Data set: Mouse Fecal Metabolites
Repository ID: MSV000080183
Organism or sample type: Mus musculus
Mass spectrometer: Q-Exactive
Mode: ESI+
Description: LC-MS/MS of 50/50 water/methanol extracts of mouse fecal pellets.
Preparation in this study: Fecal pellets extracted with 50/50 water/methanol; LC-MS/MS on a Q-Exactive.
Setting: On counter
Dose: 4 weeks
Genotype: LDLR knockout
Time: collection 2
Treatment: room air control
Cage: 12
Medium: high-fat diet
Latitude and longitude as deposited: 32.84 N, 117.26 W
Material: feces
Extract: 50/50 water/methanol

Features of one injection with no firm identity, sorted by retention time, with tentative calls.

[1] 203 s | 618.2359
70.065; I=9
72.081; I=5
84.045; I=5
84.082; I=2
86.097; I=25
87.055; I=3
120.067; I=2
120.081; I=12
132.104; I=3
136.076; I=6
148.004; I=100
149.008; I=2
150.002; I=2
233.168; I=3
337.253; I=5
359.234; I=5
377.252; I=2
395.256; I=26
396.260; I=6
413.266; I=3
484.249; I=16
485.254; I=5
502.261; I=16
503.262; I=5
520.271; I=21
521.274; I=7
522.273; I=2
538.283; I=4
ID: Tentatively 3-Sulfocholyltaurine, CC(CCC(=O)NCCS(=O)(=O)O)C1CCC2C3C(O)CC4CC(OS(=O)(=O)O)CCC4(C)C3CC(O)C12C or a related isomer (C26H45NO10S2, [M+Na]+). Likely class: Steroids and steroid derivatives.
Fragment ions: 70.065 C4H8N+; 72.081 C4H10N+; 84.045 C4H6NO+; 86.097 C5H12N+; 120.081 C8H10N+; 136.076 C8H10NO+; 520.271 C26H43NNaO6S+ (loss of H2O4S); 538.283 C26H45NNaO7S+ (loss of SO3)
Candidates for C26H45NO10S2 [M+Na]+, with the chance of each: 3-Sulfocholyltaurine, CC(CCC(=O)NCCS(=O)(=O)O)C1CCC2C3C(O)CC4CC(OS(=O)(=O)O)CCC4(C)C3CC(O)C12C 0.13; CC(CCC(=O)NCCS(=O)(=O)O)C1CCC2C3C(OS(=O)(=O)O)CC4CC(O)CCC4(C)C3CC(O)C12C 0.09; CC(CCC(=O)NCCS(=O)(=O)O)C1CCC2C3C(OS(=O)(=O)O)C(O)C4CC(O)CCC4(C)C3CCC12C 0.07; none of these 0.71

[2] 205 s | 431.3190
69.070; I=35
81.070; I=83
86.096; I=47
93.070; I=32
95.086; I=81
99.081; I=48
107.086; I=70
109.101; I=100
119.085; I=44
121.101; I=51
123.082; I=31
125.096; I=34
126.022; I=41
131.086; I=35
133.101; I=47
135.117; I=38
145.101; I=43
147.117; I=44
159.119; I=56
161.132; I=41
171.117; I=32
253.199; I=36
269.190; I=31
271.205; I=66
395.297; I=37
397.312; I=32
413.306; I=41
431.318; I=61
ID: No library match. No formula scored well. Losses from the precursor: 2 H2O to 395.297. Low-mass fragments fit 171.117 C13H15+, 161.132 C12H17+, 147.117 C11H15+, 145.101 C11H13+, 135.117 C10H15+, 133.101 C10H13+, 131.086 C10H11+, 121.101 C9H13+, 119.085 C9H11+, 109.101 C8H13+, 107.086 C8H11+, 95.086 C7H11+, 93.070 C7H9+, 86.096 C5H12N+, 81.070 C6H9+, 69.070 C5H9+.

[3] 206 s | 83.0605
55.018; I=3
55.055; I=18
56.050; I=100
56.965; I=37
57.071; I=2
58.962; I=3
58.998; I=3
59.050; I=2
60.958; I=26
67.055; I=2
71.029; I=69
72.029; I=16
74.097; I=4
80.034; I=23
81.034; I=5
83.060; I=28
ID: Ion formula C4H7N2+; adduct and structure open. This scan alone may not settle the call. Some main peaks are unassigned, so the spectrum may be mixed.

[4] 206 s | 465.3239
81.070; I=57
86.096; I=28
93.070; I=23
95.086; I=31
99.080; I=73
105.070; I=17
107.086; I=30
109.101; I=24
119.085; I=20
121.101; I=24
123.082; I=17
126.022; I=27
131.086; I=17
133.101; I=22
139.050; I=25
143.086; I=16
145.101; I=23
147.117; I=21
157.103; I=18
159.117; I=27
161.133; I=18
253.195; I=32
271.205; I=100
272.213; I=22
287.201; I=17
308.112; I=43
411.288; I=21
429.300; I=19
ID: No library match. No formula scored well. Low-mass fragments fit 161.133 C12H17+, 159.117 C12H15+, 147.117 C11H15+, 145.101 C11H13+, 143.086 C11H11+, 133.101 C10H13+, 131.086 C10H11+, 121.101 C9H13+, 119.085 C9H11+, 109.101 C8H13+, 107.086 C8H11+, 105.070 C8H9+, 95.086 C7H11+, 93.070 C7H9+, 86.096 C5H12N+, 81.070 C6H9+.

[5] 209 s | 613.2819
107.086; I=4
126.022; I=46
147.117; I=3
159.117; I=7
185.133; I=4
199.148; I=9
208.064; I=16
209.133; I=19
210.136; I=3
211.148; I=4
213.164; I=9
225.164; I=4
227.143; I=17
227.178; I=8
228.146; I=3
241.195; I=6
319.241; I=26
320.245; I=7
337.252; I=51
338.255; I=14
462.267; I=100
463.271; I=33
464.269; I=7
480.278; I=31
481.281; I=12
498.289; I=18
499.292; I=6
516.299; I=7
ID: Tentatively 3-Sulfocholyltaurine, CC(CCC(=O)NCCS(=O)(=O)O)C1CCC2C3C(O)CC4CC(OS(=O)(=O)O)CCC4(C)C3CC(O)C12C or a related isomer (C26H45NO10S2, [M+NH4]+). Likely class: Steroids and steroid derivatives.
Fragment ions: 107.086 C8H11+; 126.022 C2H8NO3S+; 159.117 C12H15+; 199.148 C15H19+; 208.064 C7H14NO4S+; 213.164 C16H21+; 227.143 C16H19O+; 227.178 C17H23+; 241.195 C18H25+; 462.267 C22H40NO9+; 464.269 C22H42NO7S+; 498.289 C23H48NO6S2+; 516.299 C26H46NO7S+ (loss of H3NO3S)
Candidates for C26H45NO10S2 [M+NH4]+, with the chance of each: 3-Sulfocholyltaurine, CC(CCC(=O)NCCS(=O)(=O)O)C1CCC2C3C(O)CC4CC(OS(=O)(=O)O)CCC4(C)C3CC(O)C12C 0.28; CC(CCC(=O)NCCS(=O)(=O)O)C1CCC2C3C(OS(=O)(=O)O)CC4CC(O)CCC4(C)C3CC(O)C12C 0.14; CC(CCC(=O)NCCS(=O)(=O)O)C1CCC2C3C(O)CC4CC(O)CCC4(C)C3CC(OS(=O)(=O)O)C12C (in silico) 0.03; none of these 0.55

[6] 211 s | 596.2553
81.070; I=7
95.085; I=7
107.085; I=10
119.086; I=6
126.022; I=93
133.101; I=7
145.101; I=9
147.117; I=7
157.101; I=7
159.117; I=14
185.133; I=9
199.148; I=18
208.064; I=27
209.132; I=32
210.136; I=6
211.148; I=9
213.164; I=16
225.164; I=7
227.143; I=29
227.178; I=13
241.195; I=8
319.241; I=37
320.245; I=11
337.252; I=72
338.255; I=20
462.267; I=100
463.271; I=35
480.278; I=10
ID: Tentatively 3-Sulfocholyltaurine, CC(CCC(=O)NCCS(=O)(=O)O)C1CCC2C3C(O)CC4CC(OS(=O)(=O)O)CCC4(C)C3CC(O)C12C or a related isomer (C26H45NO10S2, [M+H]+).
Fragment ions: 81.070 C6H9+; 95.085 C7H11+; 107.085 C8H11+; 119.086 C9H11+; 126.022 C2H8NO3S+; 133.101 C10H13+; 145.101 C11H13+; 147.117 C11H15+; 157.101 C12H13+; 159.117 C12H15+; 185.133 C14H17+; 199.148 C15H19+; 208.064 C7H14NO4S+; 209.132 C16H17+; 211.148 C16H19+; 213.164 C16H21+; 225.164 C17H21+; 227.143 C16H19O+; 227.178 C17H23+; 241.195 C18H25+; 319.241 C24H31+; 337.252 C24H33O+; 462.267 C22H40NO9+
Candidates for C26H45NO10S2 [M+H]+, with the chance of each: 3-Sulfocholyltaurine, CC(CCC(=O)NCCS(=O)(=O)O)C1CCC2C3C(O)CC4CC(OS(=O)(=O)O)CCC4(C)C3CC(O)C12C 0.40; CC(CCC(=O)NCCS(=O)(=O)O)C1CCC2C3C(OS(=O)(=O)O)CC4CC(O)CCC4(C)C3CC(O)C12C 0.13; CC(CCC(=O)NCCS(=O)(=O)O)C1CCC2C3C(OS(=O)(=O)O)C(O)C4CC(O)CCC4(C)C3CCC12C 0.06; none of these 0.41

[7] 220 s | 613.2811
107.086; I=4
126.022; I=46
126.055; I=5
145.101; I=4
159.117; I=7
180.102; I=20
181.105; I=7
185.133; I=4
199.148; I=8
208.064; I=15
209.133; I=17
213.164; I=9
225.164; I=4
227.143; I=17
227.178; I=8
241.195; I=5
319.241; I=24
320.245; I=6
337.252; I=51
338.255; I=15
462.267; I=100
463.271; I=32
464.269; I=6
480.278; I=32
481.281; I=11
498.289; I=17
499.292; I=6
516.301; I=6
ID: Tentatively 3-Sulfocholyltaurine, CC(CCC(=O)NCCS(=O)(=O)O)C1CCC2C3C(O)CC4CC(OS(=O)(=O)O)CCC4(C)C3CC(O)C12C or a related isomer (C26H45NO10S2, [M+NH4]+).
Fragment ions: 126.022 C2H8NO3S+; 126.055 C6H8NO2+; 159.117 C12H15+; 180.102 C10H14NO2+; 199.148 C15H19+; 208.064 C7H14NO4S+; 213.164 C16H21+; 227.143 C16H19O+; 227.178 C17H23+; 241.195 C18H25+; 462.267 C22H40NO9+; 464.269 C22H42NO7S+; 498.289 C23H48NO6S2+; 516.301 C26H46NO7S+ (loss of H3NO3S)
Candidates for C26H45NO10S2 [M+NH4]+, with the chance of each: 3-Sulfocholyltaurine, CC(CCC(=O)NCCS(=O)(=O)O)C1CCC2C3C(O)CC4CC(OS(=O)(=O)O)CCC4(C)C3CC(O)C12C 0.28; CC(CCC(=O)NCCS(=O)(=O)O)C1CCC2C3C(OS(=O)(=O)O)CC4CC(O)CCC4(C)C3CC(O)C12C 0.14; CC(CCC(=O)NCCS(=O)(=O)O)C1CCC2C3C(O)CC4CC(O)CCC4(C)C3CC(OS(=O)(=O)O)C12C (in silico) 0.03; none of these 0.55

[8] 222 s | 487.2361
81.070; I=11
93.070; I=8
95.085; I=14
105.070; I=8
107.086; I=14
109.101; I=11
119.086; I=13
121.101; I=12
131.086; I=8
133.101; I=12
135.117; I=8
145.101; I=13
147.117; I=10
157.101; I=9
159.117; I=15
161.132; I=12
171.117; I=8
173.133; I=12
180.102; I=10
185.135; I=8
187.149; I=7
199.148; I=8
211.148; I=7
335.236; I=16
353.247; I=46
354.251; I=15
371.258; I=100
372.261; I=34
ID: Ion formula probably C24H39O8S+.

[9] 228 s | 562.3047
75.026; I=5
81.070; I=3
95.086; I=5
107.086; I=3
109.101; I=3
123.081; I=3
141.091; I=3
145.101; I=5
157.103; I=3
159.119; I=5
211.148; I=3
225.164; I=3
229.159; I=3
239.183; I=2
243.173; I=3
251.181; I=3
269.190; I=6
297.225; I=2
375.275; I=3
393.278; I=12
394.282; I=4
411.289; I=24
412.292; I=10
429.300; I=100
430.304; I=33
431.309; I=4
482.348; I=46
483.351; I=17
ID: Ion formula C27H48NO9S+; adduct and structure open. This scan alone may not settle the call.

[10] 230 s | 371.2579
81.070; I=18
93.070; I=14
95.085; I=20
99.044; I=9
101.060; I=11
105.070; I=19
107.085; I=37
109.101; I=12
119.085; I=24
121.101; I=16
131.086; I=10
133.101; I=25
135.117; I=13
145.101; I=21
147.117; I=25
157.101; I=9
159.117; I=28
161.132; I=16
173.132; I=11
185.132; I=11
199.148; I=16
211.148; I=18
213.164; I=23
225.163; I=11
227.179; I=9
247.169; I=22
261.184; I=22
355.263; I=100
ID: Ion formula C24H35O3+; adduct and structure open.
Fragment ions: 81.070 C6H9+; 93.070 C7H9+; 95.085 C7H11+; 99.044 C5H7O2+; 101.060 C5H9O2+; 105.070 C8H9+; 107.085 C8H11+; 109.101 C8H13+; 119.085 C9H11+; 121.101 C9H13+; 131.086 C10H11+; 133.101 C10H13+; 135.117 C10H15+; 145.101 C11H13+; 147.117 C11H15+; 157.101 C12H13+; 159.117 C12H15+; 161.132 C12H17+; 173.132 C13H17+; 185.132 C14H17+; 199.148 C15H19+; 211.148 C16H19+; 213.164 C16H21+; 225.163 C17H21+; 227.179 C17H23+; 247.169 C16H23O2+; 261.184 C17H25O2+

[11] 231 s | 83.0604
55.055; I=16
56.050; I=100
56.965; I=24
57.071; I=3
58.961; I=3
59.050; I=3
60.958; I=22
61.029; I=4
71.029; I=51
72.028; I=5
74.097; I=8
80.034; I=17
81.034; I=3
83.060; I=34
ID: Ion formula C4H7N2+; adduct and structure open. This scan alone may not settle the call.

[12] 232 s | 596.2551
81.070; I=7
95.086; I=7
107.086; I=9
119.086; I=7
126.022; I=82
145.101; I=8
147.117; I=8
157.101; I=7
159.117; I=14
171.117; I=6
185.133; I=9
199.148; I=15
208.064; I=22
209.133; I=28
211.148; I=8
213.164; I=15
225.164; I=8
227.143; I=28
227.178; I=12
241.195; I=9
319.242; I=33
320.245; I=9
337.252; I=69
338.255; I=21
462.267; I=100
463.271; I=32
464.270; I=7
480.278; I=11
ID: Tentatively 3-Sulfocholyltaurine, CC(CCC(=O)NCCS(=O)(=O)O)C1CCC2C3C(O)CC4CC(OS(=O)(=O)O)CCC4(C)C3CC(O)C12C or a related isomer (C26H45NO10S2, [M+H]+). Likely class: Steroids and steroid derivatives.
Fragment ions: 81.070 C6H9+; 95.086 C7H11+; 107.086 C8H11+; 119.086 C9H11+; 126.022 C2H8NO3S+; 145.101 C11H13+; 147.117 C11H15+; 157.101 C12H13+; 159.117 C12H15+; 171.117 C13H15+; 185.133 C14H17+; 199.148 C15H19+; 208.064 C7H14NO4S+; 209.133 C16H17+; 211.148 C16H19+; 213.164 C16H21+; 225.164 C17H21+; 227.143 C16H19O+; 227.178 C17H23+; 241.195 C18H25+; 319.242 C24H31+; 337.252 C24H33O+; 462.267 C22H40NO9+
Candidates for C26H45NO10S2 [M+H]+, with the chance of each: 3-Sulfocholyltaurine, CC(CCC(=O)NCCS(=O)(=O)O)C1CCC2C3C(O)CC4CC(OS(=O)(=O)O)CCC4(C)C3CC(O)C12C 0.40; CC(CCC(=O)NCCS(=O)(=O)O)C1CCC2C3C(OS(=O)(=O)O)CC4CC(O)CCC4(C)C3CC(O)C12C 0.13; CC(CCC(=O)NCCS(=O)(=O)O)C1CCC2C3C(OS(=O)(=O)O)C(O)C4CC(O)CCC4(C)C3CCC12C 0.06; none of these 0.41

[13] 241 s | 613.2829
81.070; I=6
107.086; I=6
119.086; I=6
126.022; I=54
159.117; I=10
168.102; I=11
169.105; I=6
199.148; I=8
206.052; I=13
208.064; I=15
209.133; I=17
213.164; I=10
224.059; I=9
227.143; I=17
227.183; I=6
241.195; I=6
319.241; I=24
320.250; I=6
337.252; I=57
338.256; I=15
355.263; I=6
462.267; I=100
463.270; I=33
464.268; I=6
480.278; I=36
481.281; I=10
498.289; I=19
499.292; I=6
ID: Tentatively 3-Sulfocholyltaurine, CC(CCC(=O)NCCS(=O)(=O)O)C1CCC2C3C(O)CC4CC(OS(=O)(=O)O)CCC4(C)C3CC(O)C12C or a related isomer (C26H45NO10S2, [M+NH4]+).
Fragment ions: 81.070 C6H9+; 107.086 C8H11+; 119.086 C9H11+; 126.022 C2H8NO3S+; 159.117 C12H15+; 168.102 C9H14NO2+; 169.105 C10H17S+; 199.148 C15H19+; 206.052 C10H10N2OS+•; 208.064 C7H14NO4S+; 213.164 C16H21+; 224.059 C7H14NO5S+; 227.143 C16H19O+; 227.183 C14H27S+; 241.195 C18H25+; 355.263 C24H35O2+; 462.267 C22H40NO9+; 498.289 C23H48NO6S2+
Candidates for C26H45NO10S2 [M+NH4]+, with the chance of each: 3-Sulfocholyltaurine, CC(CCC(=O)NCCS(=O)(=O)O)C1CCC2C3C(O)CC4CC(OS(=O)(=O)O)CCC4(C)C3CC(O)C12C 0.28; CC(CCC(=O)NCCS(=O)(=O)O)C1CCC2C3C(OS(=O)(=O)O)CC4CC(O)CCC4(C)C3CC(O)C12C 0.14; CC(CCC(=O)NCCS(=O)(=O)O)C1CCC2C3C(O)CC4CC(O)CCC4(C)C3CC(OS(=O)(=O)O)C12C (in silico) 0.03; none of these 0.55

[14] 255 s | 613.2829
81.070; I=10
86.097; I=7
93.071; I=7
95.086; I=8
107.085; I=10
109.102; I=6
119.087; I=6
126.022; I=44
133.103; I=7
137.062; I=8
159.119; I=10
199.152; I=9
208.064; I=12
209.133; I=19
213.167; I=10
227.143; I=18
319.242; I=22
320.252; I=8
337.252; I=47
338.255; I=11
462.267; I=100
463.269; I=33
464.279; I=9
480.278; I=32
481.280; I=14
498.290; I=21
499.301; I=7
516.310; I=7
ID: Tentatively 3-Sulfocholyltaurine, CC(CCC(=O)NCCS(=O)(=O)O)C1CCC2C3C(O)CC4CC(OS(=O)(=O)O)CCC4(C)C3CC(O)C12C or a related isomer (C26H45NO10S2, [M+NH4]+). Likely class: Steroids and steroid derivatives.
Fragment ions: 81.070 C6H9+; 86.097 C5H12N+; 93.071 C7H9+; 95.086 C7H11+; 107.085 C8H11+; 126.022 C2H8NO3S+; 199.152 C12H23S+; 208.064 C7H14NO4S+; 213.167 C13H25S+; 227.143 C16H19O+; 462.267 C22H40NO9+; 480.278 C22H42NO10+; 498.290 C23H48NO6S2+; 499.301 C25H43N2O8+
Candidates for C26H45NO10S2 [M+NH4]+, with the chance of each: 3-Sulfocholyltaurine, CC(CCC(=O)NCCS(=O)(=O)O)C1CCC2C3C(O)CC4CC(OS(=O)(=O)O)CCC4(C)C3CC(O)C12C 0.28; CC(CCC(=O)NCCS(=O)(=O)O)C1CCC2C3C(OS(=O)(=O)O)CC4CC(O)CCC4(C)C3CC(O)C12C 0.14; CC(CCC(=O)NCCS(=O)(=O)O)C1CCC2C3C(O)CC4CC(O)CCC4(C)C3CC(OS(=O)(=O)O)C12C (in silico) 0.03; none of these 0.55

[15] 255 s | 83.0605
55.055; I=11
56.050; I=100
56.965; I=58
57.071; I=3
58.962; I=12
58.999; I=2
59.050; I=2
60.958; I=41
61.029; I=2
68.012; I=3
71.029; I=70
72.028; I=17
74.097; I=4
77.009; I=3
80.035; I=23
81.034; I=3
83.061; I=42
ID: Ion formula C4H7N2+; adduct and structure open. This scan alone may not settle the call. Some main peaks are unassigned, so the spectrum may be mixed.

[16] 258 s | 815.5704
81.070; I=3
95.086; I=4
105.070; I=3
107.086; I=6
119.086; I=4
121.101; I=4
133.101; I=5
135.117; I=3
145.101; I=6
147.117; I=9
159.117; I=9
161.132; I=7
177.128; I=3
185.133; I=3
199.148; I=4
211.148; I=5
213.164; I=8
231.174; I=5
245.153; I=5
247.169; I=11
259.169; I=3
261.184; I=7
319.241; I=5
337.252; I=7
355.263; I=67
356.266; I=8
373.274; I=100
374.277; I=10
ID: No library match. No formula scored well. Low-mass fragments fit 161.132 C12H17+, 159.117 C12H15+, 147.117 C11H15+, 145.101 C11H13+, 133.101 C10H13+, 107.086 C8H11+.

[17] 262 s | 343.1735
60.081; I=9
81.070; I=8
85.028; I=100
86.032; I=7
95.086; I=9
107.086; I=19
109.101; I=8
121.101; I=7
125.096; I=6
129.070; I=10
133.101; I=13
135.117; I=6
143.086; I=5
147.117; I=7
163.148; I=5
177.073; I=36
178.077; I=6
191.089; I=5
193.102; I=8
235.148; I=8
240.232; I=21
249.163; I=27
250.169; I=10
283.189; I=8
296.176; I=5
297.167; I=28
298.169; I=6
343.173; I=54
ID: Ion formula probably C21H27O2S+.
Fragment ions: 81.070 C6H9+; 85.028 C4H5O2+; 95.086 C7H11+; 107.086 C8H11+; 109.101 C8H13+; 121.101 C9H13+; 125.096 C8H13O+; 129.070 C10H9+; 133.101 C10H13+; 135.117 C10H15+; 143.086 C11H11+; 147.117 C11H15+; 163.148 C12H19+; 177.073 C11H13S+; 191.089 C12H15S+; 193.102 C15H13+; 235.148 C18H19+; 249.163 C19H21+ (loss of C2H6O2S); 297.167 C20H25S+ (loss of CH2O2); 343.173 C21H27O2S+ precursor

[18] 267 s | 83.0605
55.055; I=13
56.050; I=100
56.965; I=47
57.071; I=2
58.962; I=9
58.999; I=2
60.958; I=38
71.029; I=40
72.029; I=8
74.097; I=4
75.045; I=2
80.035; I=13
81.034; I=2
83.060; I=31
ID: Ion formula C4H7N2+; adduct and structure open. This scan alone may not settle the call.

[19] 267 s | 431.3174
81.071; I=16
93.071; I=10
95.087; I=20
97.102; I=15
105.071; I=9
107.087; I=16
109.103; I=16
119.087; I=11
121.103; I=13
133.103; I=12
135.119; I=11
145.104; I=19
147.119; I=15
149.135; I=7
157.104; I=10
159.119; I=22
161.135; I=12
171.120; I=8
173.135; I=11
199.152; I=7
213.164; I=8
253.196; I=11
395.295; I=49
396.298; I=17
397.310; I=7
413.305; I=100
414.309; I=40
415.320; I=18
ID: Ion formula C27H43O4+; adduct and structure open. This scan alone may not settle the call.
